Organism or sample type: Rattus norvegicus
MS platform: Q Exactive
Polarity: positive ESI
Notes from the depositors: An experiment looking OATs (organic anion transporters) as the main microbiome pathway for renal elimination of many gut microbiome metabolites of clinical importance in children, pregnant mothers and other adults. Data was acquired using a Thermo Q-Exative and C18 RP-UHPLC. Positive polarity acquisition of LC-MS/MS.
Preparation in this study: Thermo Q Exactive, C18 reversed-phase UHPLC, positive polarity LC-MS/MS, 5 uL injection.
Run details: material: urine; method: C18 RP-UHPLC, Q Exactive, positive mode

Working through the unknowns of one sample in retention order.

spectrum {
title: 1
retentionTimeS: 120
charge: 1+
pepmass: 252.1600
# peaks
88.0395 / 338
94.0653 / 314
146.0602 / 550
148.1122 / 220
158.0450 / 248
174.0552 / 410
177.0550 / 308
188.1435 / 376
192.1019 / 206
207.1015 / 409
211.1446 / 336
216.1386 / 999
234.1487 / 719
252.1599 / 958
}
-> Ion formula probably C14H22NO3+.
Chance of each structure for C14H21NO3 [M+H]+: CC(C)NC1CCc2c(ccc(O)c2CO)C1O: 15%; 8-(4-hydroxyanilino)octanoic acid, O=C(O)CCCCCCCNc1ccc(O)cc1: 5%; not listed: 80%
Annotated peaks: 88.0395: C3H6NO2+; 94.0653: C6H8N+; 148.1122: C10H14N+; 188.1435: C13H18N+ (CH2O2 + H2O lost); 192.1019: C11H14NO2+ (C3H8O lost); 207.1015: C12H15O3+ (C2H7N lost); 216.1386: C14H18NO+ (2 H2O lost); 234.1487: C14H20NO2+ (H2O lost); 252.1599: C14H22NO3+ precursor

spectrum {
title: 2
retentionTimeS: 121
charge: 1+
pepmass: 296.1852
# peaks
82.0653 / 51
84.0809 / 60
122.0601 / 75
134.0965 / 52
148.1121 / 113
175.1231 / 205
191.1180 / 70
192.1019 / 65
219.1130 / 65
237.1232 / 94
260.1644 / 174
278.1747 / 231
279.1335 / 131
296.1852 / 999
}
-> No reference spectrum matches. No formula scored well. Precursor loses H2O to 278.1747, 2 H2O to 260.1644. Low-mass fragments fit 148.1121 C10H14N+, 134.0965 C9H12N+, 84.0809 C5H10N+, 82.0653 C5H8N+.

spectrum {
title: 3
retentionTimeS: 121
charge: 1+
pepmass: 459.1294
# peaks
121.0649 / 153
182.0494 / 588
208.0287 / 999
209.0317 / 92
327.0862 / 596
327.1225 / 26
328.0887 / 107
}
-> [M+H]+ of C16H22N6O8S, probably CSc1nc(NC(=O)NC(C(=O)O)C(C)O)c2ncn(C3OC(CO)C(O)C3O)c2n1. Class: Purine nucleosides.
Chance of each structure for C16H22N6O8S [M+H]+: CSc1nc(NC(=O)NC(C(=O)O)C(C)O)c2ncn(C3OC(CO)C(O)C3O)c2n1: 74%; not listed: 26%
Annotated peaks: 121.0649: C8H9O+; 182.0494: C6H8N5S+; 208.0287: C7H6N5OS+

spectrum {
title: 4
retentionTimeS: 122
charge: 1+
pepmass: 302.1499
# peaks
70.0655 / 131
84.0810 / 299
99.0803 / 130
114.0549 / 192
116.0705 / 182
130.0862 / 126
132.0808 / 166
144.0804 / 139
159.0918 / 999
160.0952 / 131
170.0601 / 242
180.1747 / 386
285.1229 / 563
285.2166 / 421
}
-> Likely trp-pro, NC(Cc1c[nH]c2ccccc12)C(=O)N1CCCC1C(=O)O or a close isomer (C16H19N3O3, [M+H]+). Class: Carboxylic acids and derivatives.
Chance of each structure for C16H19N3O3 [M+H]+: trp-pro, NC(Cc1c[nH]c2ccccc12)C(=O)N1CCCC1C(=O)O: 86%; not listed: 14%
Annotated peaks: 70.0655: C4H8N+; 84.0810: C5H10N+; 99.0803: C6H11O+; 114.0549: C5H8NO2+; 116.0705: C5H10NO2+; 130.0862: C6H12NO2+; 132.0808: C9H10N+; 144.0804: C10H10N+; 159.0918: C10H11N2+; 170.0601: C11H8NO+; 285.1229: C16H17N2O3+ (NH3 lost)

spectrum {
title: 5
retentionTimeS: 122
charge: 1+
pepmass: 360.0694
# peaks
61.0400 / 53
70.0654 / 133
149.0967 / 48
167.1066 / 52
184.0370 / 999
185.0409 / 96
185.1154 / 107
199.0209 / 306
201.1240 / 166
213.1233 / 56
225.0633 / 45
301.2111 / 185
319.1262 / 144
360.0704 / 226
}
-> Ion formula probably C15H15NNaO8+.
Annotated peaks: 70.0654: C4H8N+; 149.0967: C10H13O+; 184.0370: C9H7NNaO2+; 199.0209: C6H8NaO6+; 360.0704: C15H15NNaO8+ precursor

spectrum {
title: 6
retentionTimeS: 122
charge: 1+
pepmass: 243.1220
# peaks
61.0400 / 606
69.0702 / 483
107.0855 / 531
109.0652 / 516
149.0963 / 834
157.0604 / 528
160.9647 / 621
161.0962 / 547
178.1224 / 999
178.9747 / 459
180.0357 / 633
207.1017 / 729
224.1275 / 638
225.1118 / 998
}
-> Ion formula probably C12H19O5+. A better scan would help confirm this.
Annotated peaks: 69.0702: C5H9+; 107.0855: C8H11+; 109.0652: C7H9O+; 149.0963: C10H13O+ (C2H6O4 lost); 161.0962: C11H13O+ (CH6O4 lost); 207.1017: C12H15O3+ (2 H2O lost); 225.1118: C12H17O4+ (H2O lost)

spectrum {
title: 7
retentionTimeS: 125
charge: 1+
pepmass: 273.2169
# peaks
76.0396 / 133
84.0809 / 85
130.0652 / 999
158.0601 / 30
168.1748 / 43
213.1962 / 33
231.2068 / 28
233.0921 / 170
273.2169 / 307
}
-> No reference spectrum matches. Formula candidates: C14H29N2O3+ 0.71. The first would be C14H28N2O3 as [M+H]+. Under C14H29N2O3+: assigned ions: 168.1748 C11H22N+, 130.0652 C9H8N+, 84.0809 C5H10N+, 76.0396 C2H6NO2+.

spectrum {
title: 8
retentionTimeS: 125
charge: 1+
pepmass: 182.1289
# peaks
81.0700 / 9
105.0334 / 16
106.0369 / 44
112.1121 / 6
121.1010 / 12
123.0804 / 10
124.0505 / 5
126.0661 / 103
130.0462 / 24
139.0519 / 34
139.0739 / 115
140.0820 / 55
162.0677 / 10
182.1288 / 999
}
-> C9H16N3O+; most likely C9H15N3O as [M+H]+. No structure assigned.
Annotated peaks: 81.0700: C6H9+; 112.1121: C7H14N+ (C2H2N2O lost); 123.0804: C8H11O+ (CH5N3 lost); 124.0505: C5H6N3O+ (C4H10 lost); 126.0661: C5H8N3O+ (C4H8 lost); 139.0739: C6H9N3O+•; 140.0820: C6H10N3O+ (C3H6 lost); 182.1288: C9H16N3O+ precursor

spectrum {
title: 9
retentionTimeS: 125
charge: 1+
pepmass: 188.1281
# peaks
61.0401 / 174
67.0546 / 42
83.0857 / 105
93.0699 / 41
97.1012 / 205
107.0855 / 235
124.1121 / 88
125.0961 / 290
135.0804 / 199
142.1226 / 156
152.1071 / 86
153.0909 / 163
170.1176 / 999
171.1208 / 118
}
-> Tentatively 9-amino-9-oxononanoic acid, NC(=O)CCCCCCCC(=O)O (C9H17NO3, [M+H]+). Class: Fatty Acyls.
Chance of each structure for C9H17NO3 [M+H]+: 9-amino-9-oxononanoic acid, NC(=O)CCCCCCCC(=O)O: 51%; 8-amino-7-oxononanoic acid, CC(N)C(=O)CCCCCC(=O)O: 7%; 8-amino-2-methyl-8-oxooctanoic acid, CC(CCCCCC(N)=O)C(=O)O: 5%; not listed: 37%
Annotated peaks: 67.0546: C5H7+; 83.0857: C6H11+; 93.0699: C7H9+ (C2H9NO3 lost); 97.1012: C7H13+ (C2H5NO3 lost); 107.0855: C8H11+ (CH7NO3 lost); 124.1121: C8H14N+ (CH2O2 + H2O lost); 125.0961: C8H13O+ (CH5NO2 lost); 135.0804: C9H11O+ (2 H2O + NH3 lost); 142.1226: C8H16NO+ (CH2O2 lost); 152.1071: C9H14NO+ (2 H2O lost); 153.0909: C9H13O2+ (H2O + NH3 lost); 170.1176: C9H16NO2+ (H2O lost)

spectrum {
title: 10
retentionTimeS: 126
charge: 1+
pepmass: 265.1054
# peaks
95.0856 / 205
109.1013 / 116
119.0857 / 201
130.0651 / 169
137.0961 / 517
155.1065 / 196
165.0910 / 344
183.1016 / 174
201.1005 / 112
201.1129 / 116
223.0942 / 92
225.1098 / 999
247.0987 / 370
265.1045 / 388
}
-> Ion formula probably C12H18NaO5+.
Annotated peaks: 95.0856: C7H11+; 109.1013: C8H13+; 119.0857: C9H11+; 137.0961: C9H13O+; 155.1065: C9H15O2+; 165.0910: C10H13O2+; 183.1016: C10H15O3+ (C2H3NaO2 lost); 201.1129: C10H17O4+ (C2HNaO lost); 223.0942: C10H16NaO4+ (C2H2O lost); 265.1045: C12H18NaO5+ precursor

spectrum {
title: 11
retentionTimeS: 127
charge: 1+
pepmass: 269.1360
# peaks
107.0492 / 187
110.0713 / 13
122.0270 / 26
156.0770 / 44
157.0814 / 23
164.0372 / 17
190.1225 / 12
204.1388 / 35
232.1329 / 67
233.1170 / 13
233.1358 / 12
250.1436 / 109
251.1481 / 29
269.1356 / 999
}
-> Ion formula C12H22NaO5+; adduct and structure open. Another ion of the same compound would help confirm this.

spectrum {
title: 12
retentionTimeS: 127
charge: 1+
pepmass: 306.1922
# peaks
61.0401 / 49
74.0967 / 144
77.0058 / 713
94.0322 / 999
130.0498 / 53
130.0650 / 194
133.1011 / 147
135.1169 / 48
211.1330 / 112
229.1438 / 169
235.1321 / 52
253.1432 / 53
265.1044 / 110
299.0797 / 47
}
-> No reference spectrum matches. No formula scored well. Low-mass fragments fit 133.1011 C10H13+, 130.0650 C9H8N+, 130.0498 C5H8NO3+, 74.0967 C4H12N+.

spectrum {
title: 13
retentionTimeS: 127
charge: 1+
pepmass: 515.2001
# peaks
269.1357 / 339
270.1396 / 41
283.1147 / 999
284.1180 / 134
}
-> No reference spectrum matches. No formula scored well.

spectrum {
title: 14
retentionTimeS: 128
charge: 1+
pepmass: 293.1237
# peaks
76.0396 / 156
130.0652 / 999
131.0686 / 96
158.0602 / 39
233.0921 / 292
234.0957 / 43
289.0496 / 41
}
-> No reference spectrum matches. Formula candidates: C13H17N4O4+ 0.12. Low-mass fragments fit 130.0652 C9H8N+, 76.0396 C2H6NO2+.

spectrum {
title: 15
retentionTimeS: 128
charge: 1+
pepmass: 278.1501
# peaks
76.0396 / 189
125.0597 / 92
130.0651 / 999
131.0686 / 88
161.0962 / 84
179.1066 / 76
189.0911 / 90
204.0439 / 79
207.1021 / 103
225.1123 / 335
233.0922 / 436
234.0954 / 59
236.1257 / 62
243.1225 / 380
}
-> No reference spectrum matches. No formula scored well. Precursor loses C2H7N to 233.0922. Low-mass fragments fit 130.0651 C9H8N+, 76.0396 C2H6NO2+.
